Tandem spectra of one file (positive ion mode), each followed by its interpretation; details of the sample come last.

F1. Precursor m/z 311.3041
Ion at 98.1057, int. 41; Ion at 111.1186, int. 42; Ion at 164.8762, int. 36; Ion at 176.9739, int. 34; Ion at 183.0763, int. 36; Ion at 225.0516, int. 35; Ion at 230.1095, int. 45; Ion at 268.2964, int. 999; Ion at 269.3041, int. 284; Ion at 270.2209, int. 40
Ion formula probably C19H39N2O+. Observed at 7.3 min.
Annotated peaks: m/z 268.2964 C18H38N+ (HNCO lost)

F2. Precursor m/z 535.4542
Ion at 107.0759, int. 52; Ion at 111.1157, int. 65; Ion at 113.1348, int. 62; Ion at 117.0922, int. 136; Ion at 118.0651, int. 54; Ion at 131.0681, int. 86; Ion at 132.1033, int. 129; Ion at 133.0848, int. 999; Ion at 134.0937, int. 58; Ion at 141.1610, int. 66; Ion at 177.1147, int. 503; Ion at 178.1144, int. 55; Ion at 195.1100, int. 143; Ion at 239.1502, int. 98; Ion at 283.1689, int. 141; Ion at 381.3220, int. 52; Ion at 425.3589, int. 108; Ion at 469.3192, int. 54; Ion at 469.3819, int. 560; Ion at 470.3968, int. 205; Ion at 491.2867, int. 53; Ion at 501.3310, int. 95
By mass alone: 118.0651 C8H8N+, 111.1157 C8H15+. No formula scored well. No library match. Observed at 8.4 min.

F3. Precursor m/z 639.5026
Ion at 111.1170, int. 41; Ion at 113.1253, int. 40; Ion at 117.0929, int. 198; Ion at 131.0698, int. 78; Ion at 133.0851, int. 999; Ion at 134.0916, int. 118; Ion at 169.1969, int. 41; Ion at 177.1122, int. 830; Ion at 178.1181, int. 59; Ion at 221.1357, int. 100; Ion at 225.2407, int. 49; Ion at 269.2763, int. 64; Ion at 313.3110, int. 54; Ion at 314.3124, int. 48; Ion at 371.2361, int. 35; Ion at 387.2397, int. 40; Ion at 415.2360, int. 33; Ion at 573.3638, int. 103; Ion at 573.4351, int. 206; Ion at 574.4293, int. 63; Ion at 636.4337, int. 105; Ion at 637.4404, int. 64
Ion formula probably C34H71O10+. Observed at 7.9 min.
Candidates for C34H70O10 [M+H]+, with the chance of each: CCCCCCCCCCCCCCCCOCCOCCOCCOCCOCCOCCOCCOCCOCCO 34%; CC(C)(C)OCCCCCCCCCCCCCCOCCOCCOCCOCCOCCOCCOCCOCCO 4%; not listed 62%
Annotated peaks: m/z 573.4351 C32H61O8+ (C2H10O2 lost); m/z 313.3110 C20H41O2+; m/z 131.0698 C6H11O3+; m/z 111.1170 C8H15+

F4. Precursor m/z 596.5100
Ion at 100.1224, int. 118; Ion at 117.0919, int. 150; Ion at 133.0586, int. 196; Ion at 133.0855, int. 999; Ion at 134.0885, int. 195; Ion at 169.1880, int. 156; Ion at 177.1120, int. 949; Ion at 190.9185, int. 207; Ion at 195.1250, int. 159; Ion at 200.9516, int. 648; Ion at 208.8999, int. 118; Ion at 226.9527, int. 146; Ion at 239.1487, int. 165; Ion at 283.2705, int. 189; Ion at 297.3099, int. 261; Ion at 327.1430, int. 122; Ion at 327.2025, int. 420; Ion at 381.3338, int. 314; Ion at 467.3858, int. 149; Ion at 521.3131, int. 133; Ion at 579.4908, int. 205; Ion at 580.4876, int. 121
Ion formula probably C32H70NO8+. Observed at 8.5 min.

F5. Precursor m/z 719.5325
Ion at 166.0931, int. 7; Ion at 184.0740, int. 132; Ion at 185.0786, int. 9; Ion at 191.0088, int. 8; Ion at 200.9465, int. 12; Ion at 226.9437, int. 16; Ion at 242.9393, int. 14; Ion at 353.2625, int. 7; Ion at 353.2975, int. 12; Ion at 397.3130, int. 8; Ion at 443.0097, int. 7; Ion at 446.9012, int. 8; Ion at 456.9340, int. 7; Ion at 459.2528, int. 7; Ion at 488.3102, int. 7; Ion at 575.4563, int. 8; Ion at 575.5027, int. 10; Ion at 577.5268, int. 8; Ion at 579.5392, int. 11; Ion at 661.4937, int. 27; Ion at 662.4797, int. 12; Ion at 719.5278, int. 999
Tentatively the lipid PC 30:2 (C38H72NO8P, [M+NH4]+). Observed at 8.0 min.
Annotated peaks: m/z 719.5278 C38H76N2O8P+ precursor; m/z 661.4937 C35H70N2O7P+ (C3H6O lost); m/z 488.3102 C25H47NO6P+

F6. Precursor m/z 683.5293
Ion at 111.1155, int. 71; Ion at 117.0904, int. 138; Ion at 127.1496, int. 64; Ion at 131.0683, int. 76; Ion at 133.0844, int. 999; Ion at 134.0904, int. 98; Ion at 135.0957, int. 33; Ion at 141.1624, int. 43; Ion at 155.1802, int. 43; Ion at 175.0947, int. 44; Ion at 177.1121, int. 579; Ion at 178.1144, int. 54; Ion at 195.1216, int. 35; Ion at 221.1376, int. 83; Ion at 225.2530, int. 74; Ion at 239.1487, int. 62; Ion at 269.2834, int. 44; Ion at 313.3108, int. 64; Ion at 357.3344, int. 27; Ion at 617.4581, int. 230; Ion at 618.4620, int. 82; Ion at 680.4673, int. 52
[M+H]+ of C36H74O11; a weak lead is CCCCCCCCCCCCCCCCOCCOCCOCCOCCOCCOCCOCCOCCOCCOCCO or something close to it. Likely class: Organooxygen compounds. Observed at 7.8 min.
Candidates for C36H74O11 [M+H]+, with the chance of each: CCCCCCCCCCCCCCCCOCCOCCOCCOCCOCCOCCOCCOCCOCCOCCO 67%; not listed 33%
Annotated peaks: m/z 617.4581 C34H65O9+ (C2H10O2 lost); m/z 313.3108 C20H41O2+; m/z 269.2834 C18H37O+; m/z 239.1487 C10H23O6+; m/z 221.1376 C10H21O5+; m/z 177.1121 C8H17O4+; m/z 175.0947 C8H15O4+; m/z 155.1802 C11H23+; m/z 141.1624 C10H21+; m/z 133.0844 C6H13O3+; m/z 131.0683 C6H11O3+; m/z 117.0904 C6H13O2+; m/z 111.1155 C8H15+

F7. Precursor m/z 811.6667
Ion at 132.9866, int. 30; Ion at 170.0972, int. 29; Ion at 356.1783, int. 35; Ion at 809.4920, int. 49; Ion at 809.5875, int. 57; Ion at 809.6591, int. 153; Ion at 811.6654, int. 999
Ion formula probably C48H91O9+. Another ion of the same compound would help confirm this. Observed at 11.2 min.

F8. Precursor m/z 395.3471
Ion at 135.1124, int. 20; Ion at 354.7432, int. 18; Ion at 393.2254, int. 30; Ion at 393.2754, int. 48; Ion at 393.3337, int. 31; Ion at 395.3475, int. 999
Ion formula probably C28H44N+. The selected precursor is its M+1 isotope peak. Observed at 8.7 min.

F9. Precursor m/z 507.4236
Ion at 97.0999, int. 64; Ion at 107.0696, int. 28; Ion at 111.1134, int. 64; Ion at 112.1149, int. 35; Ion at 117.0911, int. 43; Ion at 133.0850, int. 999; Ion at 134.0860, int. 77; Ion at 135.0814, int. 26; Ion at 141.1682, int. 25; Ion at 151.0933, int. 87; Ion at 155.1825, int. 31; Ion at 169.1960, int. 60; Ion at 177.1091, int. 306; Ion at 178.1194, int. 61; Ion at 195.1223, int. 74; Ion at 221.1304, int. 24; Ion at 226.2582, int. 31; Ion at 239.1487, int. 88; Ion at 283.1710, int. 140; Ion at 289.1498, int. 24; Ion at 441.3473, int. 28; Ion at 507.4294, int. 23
Ion formula probably C28H59O7+. Observed at 7.9 min.
Candidates for C28H58O7 [M+H]+, with the chance of each: CCCCCCCCCCCCCCCCOCCOCCOCCOCCOCCOCCO 40%; not listed 60%
Annotated peaks: m/z 507.4294 C28H59O7+ precursor; m/z 239.1487 C10H23O6+; m/z 195.1223 C8H19O5+; m/z 169.1960 C12H25+; m/z 117.0911 C6H13O2+; m/z 97.0999 C7H13+

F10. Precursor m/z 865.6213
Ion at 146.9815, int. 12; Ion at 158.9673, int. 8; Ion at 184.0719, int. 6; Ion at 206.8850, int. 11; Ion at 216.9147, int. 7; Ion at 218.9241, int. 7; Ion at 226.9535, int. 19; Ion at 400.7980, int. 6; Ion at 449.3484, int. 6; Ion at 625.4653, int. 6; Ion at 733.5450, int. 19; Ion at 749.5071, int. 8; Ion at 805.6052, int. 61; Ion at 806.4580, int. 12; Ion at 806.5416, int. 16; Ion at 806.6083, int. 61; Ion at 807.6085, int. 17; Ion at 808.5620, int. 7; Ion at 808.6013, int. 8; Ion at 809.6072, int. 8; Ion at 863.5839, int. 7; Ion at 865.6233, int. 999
Neutral losses: C3H9N to 806.5416, C2H4O2 to 805.6052. No formula scored well. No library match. Observed at 8.8 min.

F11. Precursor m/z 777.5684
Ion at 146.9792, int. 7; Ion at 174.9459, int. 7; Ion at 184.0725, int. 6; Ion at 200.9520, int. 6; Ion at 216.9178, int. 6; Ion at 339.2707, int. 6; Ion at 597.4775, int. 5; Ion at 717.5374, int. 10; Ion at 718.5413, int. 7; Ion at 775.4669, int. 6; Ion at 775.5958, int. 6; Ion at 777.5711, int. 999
Ion formula probably C45H79NO7P+. The selected precursor is its M+1 isotope peak. Observed at 8.9 min.

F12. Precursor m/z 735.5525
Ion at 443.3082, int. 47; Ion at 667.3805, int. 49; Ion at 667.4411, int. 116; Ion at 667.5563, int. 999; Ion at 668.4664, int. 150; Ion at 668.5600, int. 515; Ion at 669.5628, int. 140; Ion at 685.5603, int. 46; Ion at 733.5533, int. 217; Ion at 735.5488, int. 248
Ion formula probably C45H76NaO6+. Another ion of the same compound would help confirm this. Observed at 11.2 min.

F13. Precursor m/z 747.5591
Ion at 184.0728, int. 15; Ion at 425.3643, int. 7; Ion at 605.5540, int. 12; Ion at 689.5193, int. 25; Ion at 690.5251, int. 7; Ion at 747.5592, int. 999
Probably PC 32:2, C40H76NO8P, as [M+NH4]+. This scan alone may not settle the call. Observed at 8.5 min.
Annotated peaks: m/z 747.5592 C40H80N2O8P+ precursor; m/z 689.5193 C37H74N2O7P+ (C3H6O lost); m/z 184.0728 C5H15NO4P+

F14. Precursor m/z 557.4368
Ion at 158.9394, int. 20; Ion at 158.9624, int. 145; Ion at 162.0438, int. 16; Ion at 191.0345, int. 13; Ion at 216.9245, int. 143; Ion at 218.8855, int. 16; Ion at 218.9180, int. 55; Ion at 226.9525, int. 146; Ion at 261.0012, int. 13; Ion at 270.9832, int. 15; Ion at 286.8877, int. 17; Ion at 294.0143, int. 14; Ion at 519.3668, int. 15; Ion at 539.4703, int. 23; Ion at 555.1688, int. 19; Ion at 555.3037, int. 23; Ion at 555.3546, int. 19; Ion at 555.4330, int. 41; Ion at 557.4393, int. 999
Ion formula probably C35H58NO4+. The selected precursor is its M+1 isotope peak. Observed at 9.5 min.

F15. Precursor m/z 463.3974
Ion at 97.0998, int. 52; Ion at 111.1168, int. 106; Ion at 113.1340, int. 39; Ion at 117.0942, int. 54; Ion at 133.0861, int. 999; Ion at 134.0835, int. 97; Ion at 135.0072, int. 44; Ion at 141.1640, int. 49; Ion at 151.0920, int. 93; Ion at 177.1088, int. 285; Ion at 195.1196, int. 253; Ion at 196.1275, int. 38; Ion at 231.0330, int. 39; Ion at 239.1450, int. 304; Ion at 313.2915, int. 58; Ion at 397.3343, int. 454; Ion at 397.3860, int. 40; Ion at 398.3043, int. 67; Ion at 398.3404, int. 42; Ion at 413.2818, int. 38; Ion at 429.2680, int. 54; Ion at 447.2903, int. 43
Ion formula probably C26H55O6+. Observed at 7.9 min.

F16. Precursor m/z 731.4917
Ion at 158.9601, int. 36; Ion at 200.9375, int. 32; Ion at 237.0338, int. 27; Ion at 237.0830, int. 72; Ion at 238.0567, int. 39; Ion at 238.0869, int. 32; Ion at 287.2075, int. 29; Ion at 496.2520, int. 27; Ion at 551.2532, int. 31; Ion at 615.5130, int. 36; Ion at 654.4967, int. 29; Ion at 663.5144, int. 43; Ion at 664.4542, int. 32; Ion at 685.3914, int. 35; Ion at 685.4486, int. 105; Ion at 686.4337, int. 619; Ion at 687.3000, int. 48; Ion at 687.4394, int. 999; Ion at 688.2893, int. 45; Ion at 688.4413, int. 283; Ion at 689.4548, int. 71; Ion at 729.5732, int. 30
Neutral losses: C2H7N to 686.4337, C2H6O to 685.4486. No formula scored well. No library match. Observed at 9.9 min.

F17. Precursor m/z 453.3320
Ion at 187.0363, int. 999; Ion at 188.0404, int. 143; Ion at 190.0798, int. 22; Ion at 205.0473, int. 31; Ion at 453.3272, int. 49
Ion formula probably C28H46NaO3+. Observed at 9.0 min.
Candidates for C28H46O3 [M+Na]+, with the chance of each: Cc1c(O)cc2c(c1C=O)OC(C)(CCCC(C)CCCC(C)CCCC(C)C)CC2 11%; Cc1cc(O)c(C=O)c2c1OC(C)(CCCC(C)CCCC(C)CCCC(C)C)CC2 10%; CC(=O)c1c(O)ccc2c1OC(C)(CCCC(C)CCCC(C)CCCC(C)C)CC2 6%; CC(=O)c1cc2c(cc1O)OC(C)(CCCC(C)CCCC(C)CCCC(C)C)CC2 4%; not listed 69%
Annotated peaks: m/z 453.3272 C28H46NaO3+ precursor; m/z 187.0363 C9H8NaO3+

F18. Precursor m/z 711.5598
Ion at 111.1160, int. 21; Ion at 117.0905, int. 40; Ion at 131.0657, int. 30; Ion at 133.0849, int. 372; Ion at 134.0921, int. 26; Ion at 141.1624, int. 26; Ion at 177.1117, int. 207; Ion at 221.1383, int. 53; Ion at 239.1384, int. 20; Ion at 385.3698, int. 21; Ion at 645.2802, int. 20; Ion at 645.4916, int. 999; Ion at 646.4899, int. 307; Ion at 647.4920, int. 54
[M+H]+ of C38H78O11; a weak lead is CCCCCCCCCCCCCCCCCCOCCOCCOCCOCCOCCOCCOCCOCCOCCOCCO or something close to it. Observed at 8.4 min.
Candidates for C38H78O11 [M+H]+, with the chance of each: CCCCCCCCCCCCCCCCCCOCCOCCOCCOCCOCCOCCOCCOCCOCCOCCO 40%; CCCCCCCCCC(CCCCCCCC)OCCOCCOCCOCCOCCOCCOCCOCCOCCOCCO 5%; not listed 55%
Annotated peaks: m/z 645.4916 C36H69O9+ (C2H10O2 lost); m/z 117.0905 C6H13O2+

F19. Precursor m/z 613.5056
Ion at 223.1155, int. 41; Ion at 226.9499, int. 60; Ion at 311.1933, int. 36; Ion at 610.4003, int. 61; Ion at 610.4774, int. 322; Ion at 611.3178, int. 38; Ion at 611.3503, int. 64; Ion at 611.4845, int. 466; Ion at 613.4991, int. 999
Ranked ion formulas (unconfirmed): C36H69O7+ (score 0.10, explains 56%). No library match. Observed at 9.3 min.

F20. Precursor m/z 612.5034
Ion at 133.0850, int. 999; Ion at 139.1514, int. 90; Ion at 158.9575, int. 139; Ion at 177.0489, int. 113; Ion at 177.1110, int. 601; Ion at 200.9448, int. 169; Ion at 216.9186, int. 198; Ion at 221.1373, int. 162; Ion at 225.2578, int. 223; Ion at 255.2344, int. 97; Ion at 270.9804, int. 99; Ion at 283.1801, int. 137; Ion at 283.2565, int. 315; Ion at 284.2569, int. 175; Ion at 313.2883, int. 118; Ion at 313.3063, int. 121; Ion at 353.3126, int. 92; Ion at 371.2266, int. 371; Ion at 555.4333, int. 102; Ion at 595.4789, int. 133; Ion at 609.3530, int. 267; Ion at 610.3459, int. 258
[M+NH4]+ of C32H66O9; a weak lead is CCCCCCCCCCCCCCCCOCCOCCOCCOCCOCCOCCOCCOCCO or something close to it. Observed at 8.0 min.
Candidates for C32H66O9 [M+NH4]+, with the chance of each: CCCCCCCCCCCCCCCCOCCOCCOCCOCCOCCOCCOCCOCCO 67%; not listed 33%
Annotated peaks: m/z 595.4789 C32H67O9+ (NH3 lost); m/z 371.2266 C16H35O9+; m/z 313.3063 C20H41O2+; m/z 313.2883 C23H37+; m/z 284.2569 C17H34NO2+; m/z 225.2578 C16H33+

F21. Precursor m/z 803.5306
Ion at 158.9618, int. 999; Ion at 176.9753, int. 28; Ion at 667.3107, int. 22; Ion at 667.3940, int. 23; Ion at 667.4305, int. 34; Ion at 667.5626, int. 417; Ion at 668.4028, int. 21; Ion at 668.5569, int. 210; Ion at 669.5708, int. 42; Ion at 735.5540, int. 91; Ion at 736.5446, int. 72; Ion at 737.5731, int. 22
Ion formula C43H77N2NaO8P+; adduct and structure open. Another ion of the same compound would help confirm this. Observed at 11.2 min.

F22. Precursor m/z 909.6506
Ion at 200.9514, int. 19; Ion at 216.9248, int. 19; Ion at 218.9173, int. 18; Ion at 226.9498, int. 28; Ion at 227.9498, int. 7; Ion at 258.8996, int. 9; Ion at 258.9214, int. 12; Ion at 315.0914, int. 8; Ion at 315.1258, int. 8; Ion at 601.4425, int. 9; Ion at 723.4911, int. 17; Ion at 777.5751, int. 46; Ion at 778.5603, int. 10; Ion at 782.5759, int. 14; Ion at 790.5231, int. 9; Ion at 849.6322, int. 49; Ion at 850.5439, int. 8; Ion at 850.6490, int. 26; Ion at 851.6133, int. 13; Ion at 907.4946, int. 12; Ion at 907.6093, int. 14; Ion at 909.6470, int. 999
Neutral losses: C2H4O2 to 849.6322. No formula scored well. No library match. Observed at 8.8 min.

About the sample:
Source given for the study: animalia
MS platform: maXis
Preparation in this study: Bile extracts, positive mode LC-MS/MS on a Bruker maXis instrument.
Method: positive mode LC-MS/MS, maXis
Material: bile
Title: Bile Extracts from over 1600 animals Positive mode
Tags: Bile Acids, Animals, Bile Salts
MassIVE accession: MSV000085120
